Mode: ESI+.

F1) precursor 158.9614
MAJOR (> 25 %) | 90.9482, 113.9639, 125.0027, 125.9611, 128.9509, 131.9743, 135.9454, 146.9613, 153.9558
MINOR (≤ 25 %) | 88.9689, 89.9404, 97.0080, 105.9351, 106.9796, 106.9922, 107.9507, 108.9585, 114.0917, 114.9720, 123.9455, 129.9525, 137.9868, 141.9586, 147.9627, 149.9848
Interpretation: Likely inorganic or metal-containing ion. Confidence 0.80. Retention time: 0.2 min.

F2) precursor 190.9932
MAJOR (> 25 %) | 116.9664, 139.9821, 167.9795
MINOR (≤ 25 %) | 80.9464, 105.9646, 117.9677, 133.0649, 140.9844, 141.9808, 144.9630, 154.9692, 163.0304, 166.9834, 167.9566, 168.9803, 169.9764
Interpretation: Likely inorganic or metal-containing ion. Confidence 0.80. Retention time: 0.2 min.

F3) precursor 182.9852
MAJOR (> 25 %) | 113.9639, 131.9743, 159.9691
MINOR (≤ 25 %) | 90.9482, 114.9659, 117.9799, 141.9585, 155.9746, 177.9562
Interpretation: Likely inorganic or metal-containing ion. Confidence 0.80. Retention time: 0.2 min.

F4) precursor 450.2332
MAJOR (> 25 %) | 155.0724, 433.2065 [C20H33O10+ (NH3 lost)]
MINOR (≤ 25 %) | 83.0505, 111.0454, 156.0763, 173.0807 [C8H13O4+], 199.0984, 217.1063, 389.1862, 434.2090
Interpretation: Tentative composition C20H36NO10+. This scan alone may not settle the call. Confidence 0.77. Retention time: 0.3 min.

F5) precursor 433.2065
MAJOR (> 25 %) | 155.0702, 433.2067 [C20H33O10+ (precursor)]
MINOR (≤ 25 %) | 83.0497 [C5H7O+], 111.0444 [C6H7O2+], 127.0753 [C7H11O2+], 129.0546 [C6H9O3+], 136.0617, 156.0735, 173.0808 [C8H13O4+], 217.1069 [C10H17O5+], 389.1804 [C18H29O9+ (C2H4O lost)]
Interpretation: [M+H]+ of C20H32O10; best candidate, uncertain: 1,4,7,14,17,20-hexaoxacyclohexacosane-8,13,21,26-tetrone, O=C1CCCCC(=O)OCCOCCOC(=O)CCCCC(=O)OCCOCCO1. Confidence 0.67. Retention time: 0.4 min.
Possible structures for C20H32O10 [M+H]+ (probability): 67% 1,4,7,14,17,20-hexaoxacyclohexacosane-8,13,21,26-tetrone, O=C1CCCCC(=O)OCCOCCOC(=O)CCCCC(=O)OCCOCCO1; 33% something else

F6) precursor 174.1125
MAJOR (> 25 %) | 174.1124 [C8H16NO3+ (precursor)]
MINOR (≤ 25 %) | 84.0450 [C4H6NO+ (C4H10O2 lost)], 84.9603, 92.9008, 100.0761 [C5H10NO+ (C3H6O2 lost)], 100.9914, 101.0793, 102.9707, 112.0872, 113.0713, 113.9638, 114.0916 [C6H12NO+ (C2H4O2 lost)], 115.1002, 116.0709 [C5H10NO2+ (C3H6O lost)], 119.0017, 120.9811, 128.9507, 128.9858, 130.0864 [C6H12NO2+ (C2H4O lost)], 130.0976, 131.9742, 133.0075, 137.0120, 146.0813 [C6H12NO3+ (C2H4 lost)], 146.9614, 146.9963, 151.9373, 153.0138, 158.0923, 159.0763, 165.0070
Interpretation: Likely formula C8H15NO3 ([M+H]+, ion C8H16NO3+). Confidence 0.87. Retention time: 0.4 min.

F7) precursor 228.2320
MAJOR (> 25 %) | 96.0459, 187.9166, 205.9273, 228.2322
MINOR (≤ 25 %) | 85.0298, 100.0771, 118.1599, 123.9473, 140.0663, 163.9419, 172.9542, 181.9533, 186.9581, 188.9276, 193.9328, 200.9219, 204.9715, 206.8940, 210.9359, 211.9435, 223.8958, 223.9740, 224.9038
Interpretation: Tentative composition C14H30NO+. This scan alone may not settle the call. Retention time: 0.3 min.

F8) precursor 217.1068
MAJOR (> 25 %) | 111.0444 [C6H7O2+], 129.0549 [C6H9O3+ (C4H8O2 lost)], 155.0703, 173.0809 [C8H13O4+ (C2H4O lost)], 194.9436, 217.1066 [C10H17O5+ (precursor)]
MINOR (≤ 25 %) | 83.0498 [C5H7O+], 83.0870, 89.0612, 101.0613, 112.0491, 127.0758 [C7H11O2+ (C3H6O3 lost)], 156.0736, 173.0602, 174.0871, 193.9472, 195.9435, 199.0997, 212.9575
Interpretation: [M+H]+ of C10H16O5; best candidate, uncertain: Lactone G (AA-DEG), O=C1CCCCC(=O)OCCOCCO1. This scan alone may not settle the call. Confidence 0.58. Retention time: 0.2 min.
Possible structures for C10H16O5 [M+H]+ (probability): 58% Lactone G (AA-DEG), O=C1CCCCC(=O)OCCOCCO1; 42% something else

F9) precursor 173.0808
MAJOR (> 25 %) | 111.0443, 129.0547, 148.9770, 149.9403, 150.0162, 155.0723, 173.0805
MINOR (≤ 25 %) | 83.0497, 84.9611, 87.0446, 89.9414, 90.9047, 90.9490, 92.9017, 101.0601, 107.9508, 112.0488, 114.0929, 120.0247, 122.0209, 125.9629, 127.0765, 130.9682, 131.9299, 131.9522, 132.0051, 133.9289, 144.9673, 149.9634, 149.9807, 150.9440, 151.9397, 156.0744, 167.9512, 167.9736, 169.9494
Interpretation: The ion is C8H13O4+. Much of the strong signal is not assigned to this ion. Retention time: 0.2 min.

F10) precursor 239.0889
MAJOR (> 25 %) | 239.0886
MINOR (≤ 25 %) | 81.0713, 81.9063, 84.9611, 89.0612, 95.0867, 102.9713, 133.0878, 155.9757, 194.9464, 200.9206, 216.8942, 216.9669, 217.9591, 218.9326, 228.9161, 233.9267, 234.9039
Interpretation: Tentative composition C10H16NaO5+. Another ion of the same compound would help confirm this. Retention time: 0.3 min.

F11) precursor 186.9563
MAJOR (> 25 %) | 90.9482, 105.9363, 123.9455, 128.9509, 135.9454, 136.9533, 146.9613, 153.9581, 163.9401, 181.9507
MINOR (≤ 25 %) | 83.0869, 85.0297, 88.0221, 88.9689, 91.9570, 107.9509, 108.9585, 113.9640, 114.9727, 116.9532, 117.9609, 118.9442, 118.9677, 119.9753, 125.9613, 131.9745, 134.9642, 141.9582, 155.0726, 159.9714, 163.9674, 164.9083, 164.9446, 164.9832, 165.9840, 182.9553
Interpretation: Likely inorganic or metal-containing ion. Confidence 0.80. Retention time: 0.2 min.

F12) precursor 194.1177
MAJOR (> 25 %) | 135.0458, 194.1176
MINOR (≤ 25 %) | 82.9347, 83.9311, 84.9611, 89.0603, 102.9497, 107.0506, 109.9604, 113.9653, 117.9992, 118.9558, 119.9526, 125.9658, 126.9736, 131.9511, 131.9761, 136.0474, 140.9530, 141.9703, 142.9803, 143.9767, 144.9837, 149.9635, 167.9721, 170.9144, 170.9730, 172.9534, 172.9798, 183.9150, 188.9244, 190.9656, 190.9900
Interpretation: Tentative composition C11H16NO2+. Retention time: 0.2 min.

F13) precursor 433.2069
MAJOR (> 25 %) | 155.0702, 433.2066 [C20H33O10+ (precursor)]
MINOR (≤ 25 %) | 83.0497 [C5H7O+], 111.0443 [C6H7O2+], 127.0755 [C7H11O2+], 129.0547 [C6H9O3+], 156.0735, 173.0808 [C8H13O4+], 217.1070 [C10H17O5+], 389.1801 [C18H29O9+ (C2H4O lost)]
Interpretation: [M+H]+ of C20H32O10; best candidate, uncertain: 1,4,7,14,17,20-hexaoxacyclohexacosane-8,13,21,26-tetrone, O=C1CCCCC(=O)OCCOCCOC(=O)CCCCC(=O)OCCOCCO1. Confidence 0.67. Retention time: 0.2 min.
Possible structures for C20H32O10 [M+H]+ (probability): 67% 1,4,7,14,17,20-hexaoxacyclohexacosane-8,13,21,26-tetrone, O=C1CCCCC(=O)OCCOCCOC(=O)CCCCC(=O)OCCOCCO1; 33% something else

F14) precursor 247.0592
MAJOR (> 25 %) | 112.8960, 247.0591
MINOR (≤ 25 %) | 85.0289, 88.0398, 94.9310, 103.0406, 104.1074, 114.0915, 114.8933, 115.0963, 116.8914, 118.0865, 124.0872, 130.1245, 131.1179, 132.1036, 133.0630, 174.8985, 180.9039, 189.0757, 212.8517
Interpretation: Small ions: 124.0872 C6H10N3+, 118.0865 C5H12NO2+, 85.0289 C4H5O2+. No confident formula. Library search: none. Retention time: 0.3 min.

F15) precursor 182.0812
MAJOR (> 25 %) | 113.9639, 123.0442 [C7H7O2+ (C2H5NO lost)], 136.0757 [C8H10NO+ (CH2O2 lost)], 159.0131, 165.0545 [C9H9O3+ (NH3 lost)]
MINOR (≤ 25 %) | 91.0547 [C7H7+ (C2H5NO3 lost)], 116.9664, 119.0493 [C8H7O+ (CH5NO2 lost)], 130.9819, 131.9742, 137.0792, 141.9585, 144.9974, 147.0440 [C9H7O2+ (H2O + NH3 lost)], 156.9975, 159.9691, 160.0134, 161.0091, 166.0581, 182.0809 [C9H12NO3+ (precursor)]
Interpretation: [M+H]+ of C9H11NO3; best candidate, uncertain: Tyrosine, NC(Cc1ccc(O)cc1)C(=O)O. This scan alone may not settle the call. Confidence 0.57. Retention time: 0.5 min.
Possible structures for C9H11NO3 [M+H]+ (probability): 57% Tyrosine, NC(Cc1ccc(O)cc1)C(=O)O; 43% something else

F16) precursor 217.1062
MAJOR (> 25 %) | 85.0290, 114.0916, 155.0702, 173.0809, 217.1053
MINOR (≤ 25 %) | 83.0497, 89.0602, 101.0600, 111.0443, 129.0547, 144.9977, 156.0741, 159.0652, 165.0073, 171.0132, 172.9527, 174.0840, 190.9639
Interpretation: Tentative composition C9H14N4NaO+. This scan alone may not settle the call. Retention time: 0.4 min.

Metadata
Species: Homo sapiens
Instrument: Q Exactive
Preparation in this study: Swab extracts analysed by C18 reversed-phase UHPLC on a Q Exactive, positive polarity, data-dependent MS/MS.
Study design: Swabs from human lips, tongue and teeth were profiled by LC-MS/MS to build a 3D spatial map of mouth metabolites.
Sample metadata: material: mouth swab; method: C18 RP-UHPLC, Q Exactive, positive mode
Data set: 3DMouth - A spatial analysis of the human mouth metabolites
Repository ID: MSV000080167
